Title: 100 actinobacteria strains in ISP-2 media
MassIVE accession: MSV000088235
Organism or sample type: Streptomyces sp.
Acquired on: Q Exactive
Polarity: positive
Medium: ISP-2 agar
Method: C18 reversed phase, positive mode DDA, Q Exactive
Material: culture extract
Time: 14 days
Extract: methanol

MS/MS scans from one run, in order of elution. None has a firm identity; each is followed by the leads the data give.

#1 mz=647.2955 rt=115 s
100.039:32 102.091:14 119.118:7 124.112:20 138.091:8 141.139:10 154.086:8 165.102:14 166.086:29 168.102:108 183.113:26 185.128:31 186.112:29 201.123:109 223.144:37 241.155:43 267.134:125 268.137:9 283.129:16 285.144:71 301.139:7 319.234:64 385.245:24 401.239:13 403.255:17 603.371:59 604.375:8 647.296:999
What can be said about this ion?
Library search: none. No confident formula. Fragments with one fitting formula: 141.139 C8H17N2+, 138.091 C8H12NO+, 124.112 C8H14N+, 119.118 C5H15N2O+, 100.039 C4H6NO2+.

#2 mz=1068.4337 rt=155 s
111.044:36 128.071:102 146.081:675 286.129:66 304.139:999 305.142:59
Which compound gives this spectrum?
Ion formula probably C43H74NO29+. Estimated probability 0.51.
Peak assignments: 304.139 C13H22NO7+; 286.129 C13H20NO6+

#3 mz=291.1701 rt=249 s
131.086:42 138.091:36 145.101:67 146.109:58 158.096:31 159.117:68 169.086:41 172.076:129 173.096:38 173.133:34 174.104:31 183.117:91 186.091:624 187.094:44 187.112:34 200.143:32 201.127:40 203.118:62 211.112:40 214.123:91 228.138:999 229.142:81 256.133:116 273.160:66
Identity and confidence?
[M+H]+ of C16H22N2O3; probably Phthoxazolin, CC(=CC=CC=CCc1cnco1)C(O)C(C)(C)C(N)=O or a near isomer. Estimated probability 0.76.
Chance of each structure for C16H22N2O3 [M+H]+: Phthoxazolin, CC(=CC=CC=CCc1cnco1)C(O)C(C)(C)C(N)=O 27%; CC(C=CC=CC(O)Cc1cnco1)=CC(C)(C)C(N)=O 8%; something else 65%
Peak assignments: 273.160 C16H21N2O2+ (H2O lost); 256.133 C16H18NO2+ (H2O + NH3 lost); 228.138 C15H18NO+ (CH5NO2 lost); 214.123 C14H16NO+ (C2H7NO2 lost); 203.118 C12H15N2O+ (C4H8O2 lost); 201.127 C14H17O+ (C2H6N2O2 lost); 186.091 C12H12NO+; 183.117 C14H15+; 172.076 C11H10NO+; 169.086 C9H13O3+; 159.117 C12H15+; 145.101 C11H13+; 131.086 C10H11+

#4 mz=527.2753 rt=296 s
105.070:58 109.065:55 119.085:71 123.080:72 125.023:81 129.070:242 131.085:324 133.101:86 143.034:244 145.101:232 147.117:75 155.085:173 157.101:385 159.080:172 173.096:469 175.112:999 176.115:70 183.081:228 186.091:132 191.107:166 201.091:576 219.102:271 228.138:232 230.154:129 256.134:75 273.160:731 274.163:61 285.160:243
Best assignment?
Ion formula probably C29H39N2O7+. Estimated probability 0.77.
Peak assignments: 285.160 C17H21N2O2+; 273.160 C16H21N2O2+; 256.134 C16H18NO2+; 230.154 C15H20NO+; 228.138 C15H18NO+; 219.102 C13H15O3+; 201.091 C13H13O2+; 191.107 C12H15O2+; 186.091 C12H12NO+; 183.081 C13H11O+; 175.112 C12H15O+; 173.096 C12H13O+; 159.080 C11H11O+; 157.101 C12H13+; 155.085 C12H11+; 147.117 C11H15+; 145.101 C11H13+; 143.034 C6H7O4+; 133.101 C10H13+; 131.085 C10H11+; 129.070 C10H9+; 125.023 C6H5O3+; 119.085 C9H11+; 109.065 C7H9O+; 105.070 C8H9+

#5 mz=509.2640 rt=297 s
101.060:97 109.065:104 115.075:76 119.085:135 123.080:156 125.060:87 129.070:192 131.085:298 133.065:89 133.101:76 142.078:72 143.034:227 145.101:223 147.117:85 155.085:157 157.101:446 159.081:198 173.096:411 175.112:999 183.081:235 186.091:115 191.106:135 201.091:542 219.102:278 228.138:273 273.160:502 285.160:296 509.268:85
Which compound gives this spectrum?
Ion formula probably C29H37N2O6+. Estimated probability 0.63.
Peak assignments: 509.268 C29H37N2O6+ (precursor); 285.160 C17H21N2O2+; 273.160 C16H21N2O2+; 228.138 C15H18NO+; 219.102 C13H15O3+; 201.091 C13H13O2+; 191.106 C12H15O2+; 186.091 C12H12NO+; 183.081 C13H11O+; 175.112 C12H15O+; 173.096 C12H13O+; 159.081 C11H11O+; 157.101 C12H13+; 155.085 C12H11+; 147.117 C11H15+; 145.101 C11H13+; 143.034 C6H7O4+; 133.101 C10H13+; 133.065 C9H9O+; 131.085 C10H11+; 129.070 C10H9+; 125.060 C7H9O2+; 119.085 C9H11+; 115.075 C6H11O2+; 109.065 C7H9O+; 101.060 C5H9O2+

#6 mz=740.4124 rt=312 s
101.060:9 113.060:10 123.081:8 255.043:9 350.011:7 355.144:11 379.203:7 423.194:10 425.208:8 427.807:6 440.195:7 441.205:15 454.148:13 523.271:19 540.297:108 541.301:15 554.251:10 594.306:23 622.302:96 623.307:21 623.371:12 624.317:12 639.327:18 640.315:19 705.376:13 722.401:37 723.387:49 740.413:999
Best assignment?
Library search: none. Tentative formulas, best first: C40H58N3O10+ (92% of fragment height). Neutral losses: NH3 to 723.387, H2O to 722.401, H2O + NH3 to 705.376. Fragments with one fitting formula: 101.060 C5H9O2+.

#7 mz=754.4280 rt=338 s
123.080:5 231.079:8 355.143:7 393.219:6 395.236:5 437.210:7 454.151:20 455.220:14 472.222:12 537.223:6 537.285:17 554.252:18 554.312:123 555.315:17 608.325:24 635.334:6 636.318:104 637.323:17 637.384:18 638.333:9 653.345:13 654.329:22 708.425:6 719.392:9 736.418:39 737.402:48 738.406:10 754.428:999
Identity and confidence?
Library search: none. Tentative formulas, best first: C41H60N3O10+ (97% of fragment height); C42H64N3O5S2+ (100% of fragment height). Top candidate: [M+H]+ of C41H59N3O10. Under C41H60N3O10+: fragment formulas: 737.402 C41H57N2O10+, 736.418 C41H58N3O9+, 719.392 C41H55N2O9+, 708.425 C40H58N3O8+, 654.329 C36H48NO10+, 653.345 C36H49N2O9+, 638.333 C36H48NO9+, 637.384 C37H53N2O7+, 636.318 C36H46NO9+, 635.334 C36H47N2O8+, 554.312 C32H44NO7+, 554.252 C29H36N3O8+, 537.285 C32H41O7+, 537.223 C29H33N2O8+, 455.220 C25H31N2O6+, 454.151 C24H24NO8+, 395.236 C29H31O+, 355.143 C23H19N2O2+. Neutral losses: NH3 to 737.402, H2O to 736.418.

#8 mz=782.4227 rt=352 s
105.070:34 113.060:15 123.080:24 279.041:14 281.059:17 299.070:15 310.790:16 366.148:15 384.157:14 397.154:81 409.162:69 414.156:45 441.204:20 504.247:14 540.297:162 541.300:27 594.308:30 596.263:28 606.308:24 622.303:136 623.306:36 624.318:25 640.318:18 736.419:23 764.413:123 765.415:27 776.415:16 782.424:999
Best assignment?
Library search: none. No confident formula. Neutral losses: H2O to 764.413, CH2O2 to 736.419. Fragments with one fitting formula: 113.060 C6H9O2+, 105.070 C8H9+.

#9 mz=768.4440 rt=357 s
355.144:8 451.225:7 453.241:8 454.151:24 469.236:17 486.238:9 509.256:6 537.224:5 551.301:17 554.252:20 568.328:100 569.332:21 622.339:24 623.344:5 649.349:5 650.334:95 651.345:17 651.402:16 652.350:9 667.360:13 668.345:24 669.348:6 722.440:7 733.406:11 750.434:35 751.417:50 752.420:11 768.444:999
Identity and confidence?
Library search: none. No confident formula. Neutral losses: NH3 to 751.417, H2O to 750.434, H2O + NH3 to 733.406.

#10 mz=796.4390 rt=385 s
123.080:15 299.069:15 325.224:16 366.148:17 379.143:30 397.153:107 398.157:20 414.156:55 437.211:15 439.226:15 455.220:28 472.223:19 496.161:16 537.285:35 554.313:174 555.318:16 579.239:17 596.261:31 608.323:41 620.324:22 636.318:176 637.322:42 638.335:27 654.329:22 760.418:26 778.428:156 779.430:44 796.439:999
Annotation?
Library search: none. No confident formula. Neutral losses: H2O to 778.428, 2 H2O to 760.418.

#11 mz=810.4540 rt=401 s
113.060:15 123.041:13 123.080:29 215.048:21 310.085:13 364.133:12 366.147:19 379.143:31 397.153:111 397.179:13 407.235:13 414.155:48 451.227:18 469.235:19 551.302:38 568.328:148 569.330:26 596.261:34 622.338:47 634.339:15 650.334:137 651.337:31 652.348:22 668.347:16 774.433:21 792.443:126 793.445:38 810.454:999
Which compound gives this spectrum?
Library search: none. No confident formula. Neutral losses: H2O to 792.443, 2 H2O to 774.433. Fragments with one fitting formula: 113.060 C6H9O2+.

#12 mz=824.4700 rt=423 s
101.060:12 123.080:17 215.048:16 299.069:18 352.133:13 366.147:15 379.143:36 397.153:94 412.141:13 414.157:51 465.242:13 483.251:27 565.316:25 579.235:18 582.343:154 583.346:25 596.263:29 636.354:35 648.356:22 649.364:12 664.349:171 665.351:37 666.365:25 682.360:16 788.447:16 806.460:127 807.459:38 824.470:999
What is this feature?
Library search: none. No confident formula. Neutral losses: H2O to 806.460. Fragments with one fitting formula: 101.060 C5H9O2+.

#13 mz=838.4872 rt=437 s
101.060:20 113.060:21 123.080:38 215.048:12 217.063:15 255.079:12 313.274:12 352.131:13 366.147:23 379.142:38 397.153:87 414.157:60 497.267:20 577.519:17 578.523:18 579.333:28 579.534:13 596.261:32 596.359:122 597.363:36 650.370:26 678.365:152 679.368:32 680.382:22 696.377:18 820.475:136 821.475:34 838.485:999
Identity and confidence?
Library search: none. No confident formula. Neutral losses: H2O to 820.475. Fragments with one fitting formula: 101.060 C5H9O2+.

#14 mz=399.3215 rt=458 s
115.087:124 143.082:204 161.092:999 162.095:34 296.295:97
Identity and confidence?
Tentatively 2-(hexadecanoylamino)-5-(methylamino)-5-oxopentanoic acid, CCCCCCCCCCCCCCCC(=O)NC(CCC(=O)NC)C(=O)O or a related isomer (C22H42N2O4, [M+H]+). Estimated probability 0.50.
Chance of each structure for C22H42N2O4 [M+H]+: 2-(hexadecanoylamino)-5-(methylamino)-5-oxopentanoic acid, CCCCCCCCCCCCCCCC(=O)NC(CCC(=O)NC)C(=O)O 24%; CCCCCCCCCCCCCCCC(=O)NC(CCCNC=O)C(=O)O (in silico) 3%; something else 73%
Peak assignments: 296.295 C19H38NO+; 161.092 C6H13N2O3+; 143.082 C6H11N2O2+; 115.087 C5H11N2O+

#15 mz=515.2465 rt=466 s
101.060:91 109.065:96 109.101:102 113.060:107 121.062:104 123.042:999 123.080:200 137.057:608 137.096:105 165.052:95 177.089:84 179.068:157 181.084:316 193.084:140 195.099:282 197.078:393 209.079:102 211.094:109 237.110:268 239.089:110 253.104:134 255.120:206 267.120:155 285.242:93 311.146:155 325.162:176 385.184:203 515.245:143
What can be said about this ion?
Ion C23H40NaO11+, likely [M+Na]+ of C23H40O11; structure open. Estimated probability 0.73.
Peak assignments: 515.245 C23H40NaO11+ (precursor); 325.162 C15H26NaO6+; 311.146 C14H24NaO6+; 285.242 C17H33O3+; 267.120 C12H20NaO5+; 255.120 C11H20NaO5+; 253.104 C11H18NaO5+; 239.089 C10H16NaO5+; 237.110 C11H18NaO4+; 211.094 C9H16NaO4+; 209.079 C9H14NaO4+; 197.078 C8H14NaO4+; 195.099 C9H16NaO3+; 193.084 C9H14NaO3+; 181.084 C8H14NaO3+; 179.068 C8H12NaO3+; 177.089 C9H14NaO2+; 165.052 C7H10NaO3+; 137.096 C9H13O+; 137.057 C6H10NaO2+; 123.042 C5H8NaO2+; 121.062 C6H10NaO+; 113.060 C6H9O2+; 109.101 C8H13+; 109.065 C7H9O+; 101.060 C5H9O2+

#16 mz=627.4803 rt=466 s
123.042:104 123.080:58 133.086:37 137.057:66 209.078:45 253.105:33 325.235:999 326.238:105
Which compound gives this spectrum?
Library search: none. Tentative formulas, best first: C34H68NaO8+ (93% of fragment height).

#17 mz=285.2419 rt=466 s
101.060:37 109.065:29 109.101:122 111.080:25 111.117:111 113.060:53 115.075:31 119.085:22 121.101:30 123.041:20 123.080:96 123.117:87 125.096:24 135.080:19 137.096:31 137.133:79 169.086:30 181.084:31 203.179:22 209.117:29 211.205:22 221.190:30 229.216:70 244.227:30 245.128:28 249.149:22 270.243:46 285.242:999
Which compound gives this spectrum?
Ion formula probably C17H33O3+. Estimated probability 0.88.
Peak assignments: 285.242 C17H33O3+ (precursor); 229.216 C14H29O2+ (C3H4O lost); 221.190 C15H25O+ (C2H8O2 lost); 211.205 C14H27O+ (C3H6O2 lost); 203.179 C15H23+ (C2H10O3 lost); 137.133 C10H17+; 137.096 C9H13O+; 135.080 C9H11O+; 125.096 C8H13O+; 123.117 C9H15+; 121.101 C9H13+; 119.085 C9H11+; 115.075 C6H11O2+; 113.060 C6H9O2+; 111.117 C8H15+; 111.080 C7H11O+; 109.101 C8H13+; 109.065 C7H9O+; 101.060 C5H9O2+

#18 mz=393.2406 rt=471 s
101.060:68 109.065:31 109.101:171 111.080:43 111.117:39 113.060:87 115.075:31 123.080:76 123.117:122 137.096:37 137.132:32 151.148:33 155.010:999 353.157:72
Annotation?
Ion formula probably C19H38O6P+. Estimated probability 0.64.
Chance of each structure for C19H37O6P [M+H]+: CPA(16:0/0:0), CCCCCCCCCCCCCCCC(=O)OCC1COP(=O)(O)O1 39%; something else 61%
Peak assignments: 155.010 C3H8O5P+; 123.117 C9H15+; 113.060 C6H9O2+; 111.080 C7H11O+; 109.101 C8H13+; 101.060 C5H9O2+

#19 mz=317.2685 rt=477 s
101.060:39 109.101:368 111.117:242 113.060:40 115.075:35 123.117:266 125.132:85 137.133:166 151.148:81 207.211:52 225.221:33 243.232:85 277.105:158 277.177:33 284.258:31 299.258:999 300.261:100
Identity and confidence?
Ion C18H37O4+, likely [M+H]+ of C18H36O4; structure open. Class: Glycerolipids. Estimated probability 0.97.
Peak assignments: 299.258 C18H35O3+ (H2O lost); 243.232 C15H31O2+ (C3H6O2 lost); 207.211 C15H27+; 151.148 C11H19+; 137.133 C10H17+; 125.132 C9H17+; 123.117 C9H15+; 111.117 C8H15+; 109.101 C8H13+
